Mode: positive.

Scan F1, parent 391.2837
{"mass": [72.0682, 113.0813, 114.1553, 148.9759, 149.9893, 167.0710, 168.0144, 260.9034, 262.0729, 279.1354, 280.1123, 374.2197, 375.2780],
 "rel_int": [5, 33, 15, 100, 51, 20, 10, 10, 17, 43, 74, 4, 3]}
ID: Best ion formula, uncertain: C24H39O4+. Much of the strong signal is not assigned to this ion. Retention time: 24.3 min.

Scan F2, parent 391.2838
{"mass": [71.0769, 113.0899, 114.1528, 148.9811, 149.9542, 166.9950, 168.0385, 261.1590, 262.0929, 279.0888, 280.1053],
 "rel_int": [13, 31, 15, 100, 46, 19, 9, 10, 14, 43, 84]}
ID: Best ion formula, uncertain: C24H39O4+. A better scan would help confirm this. Much of the strong signal is not assigned to this ion. Retention time: 25.4 min.

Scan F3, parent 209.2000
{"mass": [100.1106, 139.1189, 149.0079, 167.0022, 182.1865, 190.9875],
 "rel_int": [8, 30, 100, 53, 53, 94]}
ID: Best ion formula, uncertain: C13H25N2+. A better scan would help confirm this. Much of the strong signal is not assigned to this ion. Retention time: 24.5 min.

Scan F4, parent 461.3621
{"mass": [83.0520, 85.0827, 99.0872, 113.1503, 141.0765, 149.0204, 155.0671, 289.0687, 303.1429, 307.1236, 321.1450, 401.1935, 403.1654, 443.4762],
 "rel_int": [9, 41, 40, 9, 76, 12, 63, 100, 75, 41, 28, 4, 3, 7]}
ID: Composition C29H49O4+; not identified further. A better scan would help confirm this. Much of the strong signal is not assigned to this ion. Retention time: 25.6 min.

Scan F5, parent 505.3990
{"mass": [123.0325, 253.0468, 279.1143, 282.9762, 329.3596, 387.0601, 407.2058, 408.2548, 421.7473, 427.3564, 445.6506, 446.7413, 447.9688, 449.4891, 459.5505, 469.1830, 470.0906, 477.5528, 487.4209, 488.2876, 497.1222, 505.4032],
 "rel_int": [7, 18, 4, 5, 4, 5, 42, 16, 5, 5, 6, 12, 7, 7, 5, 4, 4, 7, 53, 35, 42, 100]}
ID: Best ion formula, uncertain: C30H53N2O4+. A better scan would help confirm this. Much of the strong signal is not assigned to this ion. Retention time: 24.3 min.

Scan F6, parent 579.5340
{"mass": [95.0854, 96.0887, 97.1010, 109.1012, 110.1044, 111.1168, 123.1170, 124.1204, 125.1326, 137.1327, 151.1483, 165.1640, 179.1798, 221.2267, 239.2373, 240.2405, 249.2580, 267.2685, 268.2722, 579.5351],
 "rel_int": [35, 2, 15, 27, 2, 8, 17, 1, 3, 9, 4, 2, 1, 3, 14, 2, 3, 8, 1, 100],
 "ion": ["C7H11+", "", "C7H13+", "C8H13+", "", "C8H15+", "C9H15+", "", "C9H17+", "C10H17+", "C11H19+", "C12H21+", "", "C16H29+", "C16H31O+", "", "C18H33+", "C18H35O+", "", "C37H71O4+ precursor"]}
ID: Best ion formula, uncertain: C37H71O4+. Retention time: 24.1 min.

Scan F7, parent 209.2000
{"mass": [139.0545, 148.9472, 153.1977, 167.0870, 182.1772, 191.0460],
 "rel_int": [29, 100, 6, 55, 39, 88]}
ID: Best ion formula, uncertain: C13H25N2+. A better scan would help confirm this. Much of the strong signal is not assigned to this ion. Retention time: 24.9 min.

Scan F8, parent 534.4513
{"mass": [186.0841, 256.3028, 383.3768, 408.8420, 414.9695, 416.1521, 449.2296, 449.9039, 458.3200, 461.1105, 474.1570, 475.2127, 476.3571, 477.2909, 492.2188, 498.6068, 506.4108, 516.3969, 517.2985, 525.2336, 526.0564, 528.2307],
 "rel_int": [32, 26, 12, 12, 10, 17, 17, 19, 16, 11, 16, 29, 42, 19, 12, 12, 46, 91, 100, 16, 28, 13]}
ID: Best ion formula, uncertain: C33H60NO4+. A better scan would help confirm this. Retention time: 25.6 min.

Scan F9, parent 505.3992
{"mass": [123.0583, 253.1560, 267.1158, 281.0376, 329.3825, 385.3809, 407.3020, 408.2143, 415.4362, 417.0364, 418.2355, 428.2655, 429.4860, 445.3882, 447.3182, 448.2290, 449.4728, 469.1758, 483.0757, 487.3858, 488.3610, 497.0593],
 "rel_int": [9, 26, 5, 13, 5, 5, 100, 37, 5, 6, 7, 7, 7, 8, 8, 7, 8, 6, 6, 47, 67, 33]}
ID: Best ion formula, uncertain: C30H53N2O4+. Retention time: 24.1 min.

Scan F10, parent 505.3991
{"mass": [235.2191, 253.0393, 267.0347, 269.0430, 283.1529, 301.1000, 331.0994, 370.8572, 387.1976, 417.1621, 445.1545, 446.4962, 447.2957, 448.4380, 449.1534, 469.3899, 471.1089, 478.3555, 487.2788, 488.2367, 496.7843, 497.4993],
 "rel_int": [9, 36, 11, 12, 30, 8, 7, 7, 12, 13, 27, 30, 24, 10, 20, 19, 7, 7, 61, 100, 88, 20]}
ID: Best ion formula, uncertain: C30H53N2O4+. A better scan would help confirm this. Much of the strong signal is not assigned to this ion. Retention time: 25.1 min.

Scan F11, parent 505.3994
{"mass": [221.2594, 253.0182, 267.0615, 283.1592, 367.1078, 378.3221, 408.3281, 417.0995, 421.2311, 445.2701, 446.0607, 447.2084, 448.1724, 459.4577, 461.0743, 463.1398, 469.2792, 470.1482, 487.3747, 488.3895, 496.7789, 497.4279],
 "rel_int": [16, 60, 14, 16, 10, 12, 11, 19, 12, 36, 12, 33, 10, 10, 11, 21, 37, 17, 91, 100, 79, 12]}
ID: Best ion formula, uncertain: C30H53N2O4+. A better scan would help confirm this. Much of the strong signal is not assigned to this ion. Retention time: 24.7 min.

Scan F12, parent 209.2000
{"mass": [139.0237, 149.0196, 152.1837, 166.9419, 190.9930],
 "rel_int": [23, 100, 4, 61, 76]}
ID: Best ion formula, uncertain: C13H25N2+. A better scan would help confirm this. Much of the strong signal is not assigned to this ion. Retention time: 25.5 min.

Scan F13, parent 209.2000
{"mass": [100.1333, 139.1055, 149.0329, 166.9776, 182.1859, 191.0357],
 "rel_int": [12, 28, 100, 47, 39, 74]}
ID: Best ion formula, uncertain: C13H25N2+. A better scan would help confirm this. Much of the strong signal is not assigned to this ion. Retention time: 25.2 min.

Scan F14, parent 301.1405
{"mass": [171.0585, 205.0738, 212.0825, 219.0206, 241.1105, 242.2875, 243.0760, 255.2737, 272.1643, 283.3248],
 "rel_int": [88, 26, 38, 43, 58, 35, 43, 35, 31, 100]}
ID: Best ion formula, uncertain: C16H22NaO4+. A better scan would help confirm this. Retention time: 25.3 min.

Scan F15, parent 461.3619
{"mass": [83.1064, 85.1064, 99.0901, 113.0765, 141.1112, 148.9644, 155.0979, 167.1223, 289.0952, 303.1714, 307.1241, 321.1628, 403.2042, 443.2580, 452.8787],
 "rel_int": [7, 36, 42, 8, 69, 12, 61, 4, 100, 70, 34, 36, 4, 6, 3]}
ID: Composition C29H49O4+; not identified further. A better scan would help confirm this. Much of the strong signal is not assigned to this ion. Retention time: 24.9 min.

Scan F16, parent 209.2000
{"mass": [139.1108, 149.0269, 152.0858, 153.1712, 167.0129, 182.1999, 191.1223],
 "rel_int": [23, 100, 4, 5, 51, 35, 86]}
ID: Best ion formula, uncertain: C13H25N2+. A better scan would help confirm this. Much of the strong signal is not assigned to this ion. Retention time: 24.0 min.

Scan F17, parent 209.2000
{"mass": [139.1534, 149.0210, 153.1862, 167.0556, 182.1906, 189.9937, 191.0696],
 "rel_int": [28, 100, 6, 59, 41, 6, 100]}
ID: Best ion formula, uncertain: C13H25N2+. A better scan would help confirm this. Much of the strong signal is not assigned to this ion. Retention time: 23.7 min.

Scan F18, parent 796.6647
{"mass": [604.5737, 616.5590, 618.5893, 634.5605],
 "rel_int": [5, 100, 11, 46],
 "ion": ["", "C44H72O+•", "", "C36H76NO7+"]}
ID: C47H90NO8+; most likely C47H89NO8 as [M+H]+. No structure assigned. Class: Sphingolipids. A better scan would help confirm this. Retention time: 23.7 min.

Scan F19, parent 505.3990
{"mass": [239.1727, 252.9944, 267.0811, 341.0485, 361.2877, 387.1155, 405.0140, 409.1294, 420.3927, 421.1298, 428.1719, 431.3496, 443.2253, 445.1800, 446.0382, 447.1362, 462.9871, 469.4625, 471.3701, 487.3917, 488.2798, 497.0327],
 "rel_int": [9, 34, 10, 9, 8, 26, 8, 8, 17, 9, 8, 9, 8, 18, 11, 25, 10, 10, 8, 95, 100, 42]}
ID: Best ion formula, uncertain: C30H53N2O4+. Retention time: 24.9 min.

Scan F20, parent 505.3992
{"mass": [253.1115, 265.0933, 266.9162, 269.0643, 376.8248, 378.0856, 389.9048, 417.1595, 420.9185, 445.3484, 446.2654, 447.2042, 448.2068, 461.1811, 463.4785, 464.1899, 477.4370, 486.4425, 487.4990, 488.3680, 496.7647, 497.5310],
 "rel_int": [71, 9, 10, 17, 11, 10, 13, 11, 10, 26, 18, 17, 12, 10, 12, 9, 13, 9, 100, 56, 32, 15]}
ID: Best ion formula, uncertain: C30H53N2O4+. A better scan would help confirm this. Retention time: 25.5 min.

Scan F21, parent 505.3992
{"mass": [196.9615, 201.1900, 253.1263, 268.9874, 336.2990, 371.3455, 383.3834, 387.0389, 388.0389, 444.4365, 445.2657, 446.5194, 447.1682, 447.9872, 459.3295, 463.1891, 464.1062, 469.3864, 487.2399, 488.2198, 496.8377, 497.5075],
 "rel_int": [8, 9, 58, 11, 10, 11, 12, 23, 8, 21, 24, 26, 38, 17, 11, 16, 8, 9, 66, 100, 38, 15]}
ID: Best ion formula, uncertain: C30H53N2O4+. A better scan would help confirm this. Much of the strong signal is not assigned to this ion. Retention time: 25.4 min.

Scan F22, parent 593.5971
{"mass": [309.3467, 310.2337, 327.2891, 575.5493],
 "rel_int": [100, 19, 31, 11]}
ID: Best ion formula, uncertain: C38H77N2O2+. A better scan would help confirm this. Much of the strong signal is not assigned to this ion. Retention time: 23.9 min.

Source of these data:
Sample origin: Homo sapiens
Instrument: LTQ Velos ETD
Sample metadata: clinical group: reference population, no known metabolic disease; material: cerebrospinal fluid; method: LC-MS/MS lipidomics, positive mode
Project: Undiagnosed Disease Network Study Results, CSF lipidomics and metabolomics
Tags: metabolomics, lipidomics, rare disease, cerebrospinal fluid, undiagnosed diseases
